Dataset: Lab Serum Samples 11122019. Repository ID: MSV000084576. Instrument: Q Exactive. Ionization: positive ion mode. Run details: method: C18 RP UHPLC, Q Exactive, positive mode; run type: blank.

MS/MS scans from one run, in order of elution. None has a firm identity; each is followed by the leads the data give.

Scan(spectrum_id=1, precursor_mz=207.1242, charge="1+", rt_sec=636, x=np.array([207.125, 184.002, 166.098, 165.991, 165.114, 156.991, 148.087, 133.975, 131.975, 124.087, 116.972, 115.964, 114.966, 113.964, 84.045, 83.061]), i=np.array([23, 10, 32, 5, 78, 4, 40, 31, 6, 22, 4, 100, 4, 10, 8, 22]), annotation=["C10H15N4O+ precursor", "", "C8H12N3O+ (C2H3N lost)", "", "C8H13N4+ (C2H2O lost)", "", "C8H10N3+ (C2H5NO lost)", "", "", "C6H10N3+ (C4H5NO lost)", "", "", "", "", "C4H6NO+", "C4H7N2+"])
Ion formula C10H15N4O+; adduct and structure open. (p = 0.95)

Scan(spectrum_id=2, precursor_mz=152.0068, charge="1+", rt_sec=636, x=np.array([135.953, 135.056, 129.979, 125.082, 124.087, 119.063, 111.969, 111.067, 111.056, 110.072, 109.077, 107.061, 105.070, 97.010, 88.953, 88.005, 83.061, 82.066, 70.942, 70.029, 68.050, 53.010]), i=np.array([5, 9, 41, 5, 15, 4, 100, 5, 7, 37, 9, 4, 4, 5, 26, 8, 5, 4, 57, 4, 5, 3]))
Ion formula C3H3N3NaO3+; adduct and structure open. This ion alone may not settle the call. Some main peaks are unassigned, so the spectrum may be mixed.

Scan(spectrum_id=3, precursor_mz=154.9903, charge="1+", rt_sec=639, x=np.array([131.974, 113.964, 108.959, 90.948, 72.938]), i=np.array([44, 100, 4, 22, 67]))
Reads as inorganic or metal-containing ion. (p = 0.80)

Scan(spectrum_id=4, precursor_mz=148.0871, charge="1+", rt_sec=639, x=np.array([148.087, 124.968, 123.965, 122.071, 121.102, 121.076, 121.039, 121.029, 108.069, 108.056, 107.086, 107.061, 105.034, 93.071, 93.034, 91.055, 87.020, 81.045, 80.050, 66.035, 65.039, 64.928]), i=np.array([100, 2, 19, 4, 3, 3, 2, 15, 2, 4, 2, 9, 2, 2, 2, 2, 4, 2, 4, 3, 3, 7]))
Tentative composition C8H10N3+.

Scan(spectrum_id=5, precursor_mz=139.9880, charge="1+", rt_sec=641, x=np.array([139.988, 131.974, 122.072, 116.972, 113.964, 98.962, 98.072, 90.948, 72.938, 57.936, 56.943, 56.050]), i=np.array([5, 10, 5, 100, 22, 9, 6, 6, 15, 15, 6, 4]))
Reads as inorganic or metal-containing ion. (p = 0.80)

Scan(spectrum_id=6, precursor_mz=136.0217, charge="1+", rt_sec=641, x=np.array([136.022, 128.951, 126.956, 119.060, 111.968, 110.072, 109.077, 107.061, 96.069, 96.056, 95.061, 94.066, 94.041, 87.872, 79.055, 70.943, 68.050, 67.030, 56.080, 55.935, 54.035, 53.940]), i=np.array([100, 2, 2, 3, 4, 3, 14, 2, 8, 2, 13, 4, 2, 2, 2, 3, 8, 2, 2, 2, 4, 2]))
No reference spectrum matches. No formula scored well.

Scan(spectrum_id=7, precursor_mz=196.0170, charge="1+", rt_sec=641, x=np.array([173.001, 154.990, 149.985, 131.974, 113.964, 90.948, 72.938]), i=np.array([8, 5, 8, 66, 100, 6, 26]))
Reads as inorganic or metal-containing ion. (p = 0.80)

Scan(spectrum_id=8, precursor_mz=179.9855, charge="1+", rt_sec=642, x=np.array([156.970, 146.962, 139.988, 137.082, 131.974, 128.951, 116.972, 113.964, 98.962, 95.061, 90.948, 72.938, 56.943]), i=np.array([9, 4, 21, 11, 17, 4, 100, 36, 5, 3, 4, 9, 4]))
Probably not a sample metabolite as such: iron adduct ion, FeC5H6N3O+. (p = 0.97)

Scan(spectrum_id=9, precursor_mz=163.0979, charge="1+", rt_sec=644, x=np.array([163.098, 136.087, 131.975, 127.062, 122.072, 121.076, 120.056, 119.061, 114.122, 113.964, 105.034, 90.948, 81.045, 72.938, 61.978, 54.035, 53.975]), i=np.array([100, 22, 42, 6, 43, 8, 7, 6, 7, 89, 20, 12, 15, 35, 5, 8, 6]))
Ion formula C8H11N4+; adduct and structure open.

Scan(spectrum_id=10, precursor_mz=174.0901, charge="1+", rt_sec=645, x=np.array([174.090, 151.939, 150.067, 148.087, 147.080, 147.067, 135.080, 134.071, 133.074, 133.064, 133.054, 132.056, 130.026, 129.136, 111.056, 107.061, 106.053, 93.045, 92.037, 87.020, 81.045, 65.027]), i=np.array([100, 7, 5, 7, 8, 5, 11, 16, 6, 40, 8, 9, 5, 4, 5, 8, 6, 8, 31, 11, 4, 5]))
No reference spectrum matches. No formula scored well. Precursor loses HCN to 147.080. Low-mass fragments fit 147.067 C7H7N4+, 134.071 C7H8N3+, 132.056 C7H6N3+, 107.061 C6H7N2+.

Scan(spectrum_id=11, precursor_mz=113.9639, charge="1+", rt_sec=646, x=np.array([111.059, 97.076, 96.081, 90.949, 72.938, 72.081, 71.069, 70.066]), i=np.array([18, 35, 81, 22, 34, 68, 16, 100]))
Probably not a sample metabolite as such: iron adduct ion, FeC2H4NO+. This scan alone may not settle the call. (p = 0.95)

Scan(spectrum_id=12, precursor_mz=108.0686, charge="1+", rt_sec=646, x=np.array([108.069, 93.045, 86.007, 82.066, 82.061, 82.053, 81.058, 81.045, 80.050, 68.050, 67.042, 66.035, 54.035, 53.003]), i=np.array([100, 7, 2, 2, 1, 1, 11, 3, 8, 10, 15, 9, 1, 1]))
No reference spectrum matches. No formula scored well. Precursor loses HCN to 81.058. Low-mass fragments fit 93.045 C5H5N2+, 81.045 C4H5N2+, 80.050 C5H6N+, 68.050 C4H6N+, 66.035 C4H4N+.

Scan(spectrum_id=13, precursor_mz=256.2634, charge="1+", rt_sec=647, x=np.array([256.263, 117.007, 102.092, 88.076, 74.061]), i=np.array([100, 4, 8, 14, 5]), annotation=["C16H34NO+ precursor", "", "C5H12NO+", "C4H10NO+", "C3H8NO+"])
Likely Palmitamide, CCCCCCCCCCCCCCCC(N)=O or a close isomer (C16H33NO, [M+H]+). (p = 0.83).
Possible structures for C16H33NO [M+H]+ (probability): Palmitamide, CCCCCCCCCCCCCCCC(N)=O 0.48; not listed 0.52

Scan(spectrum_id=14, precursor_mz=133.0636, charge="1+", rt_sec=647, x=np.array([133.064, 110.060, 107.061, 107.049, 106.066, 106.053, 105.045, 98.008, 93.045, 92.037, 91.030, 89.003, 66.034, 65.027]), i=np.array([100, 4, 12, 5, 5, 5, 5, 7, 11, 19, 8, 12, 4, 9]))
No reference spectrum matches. No formula scored well. Precursor loses HCN to 106.053. Low-mass fragments fit 105.045 C6H5N2+, 93.045 C5H5N2+, 91.030 C5H3N2+, 66.034 C4H4N+.

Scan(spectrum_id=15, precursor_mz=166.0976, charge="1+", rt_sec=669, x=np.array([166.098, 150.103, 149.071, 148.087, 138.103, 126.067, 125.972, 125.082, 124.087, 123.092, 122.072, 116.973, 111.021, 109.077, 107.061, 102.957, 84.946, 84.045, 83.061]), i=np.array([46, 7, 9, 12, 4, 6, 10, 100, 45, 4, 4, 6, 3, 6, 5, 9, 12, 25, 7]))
Tentative composition C8H12N3O+.
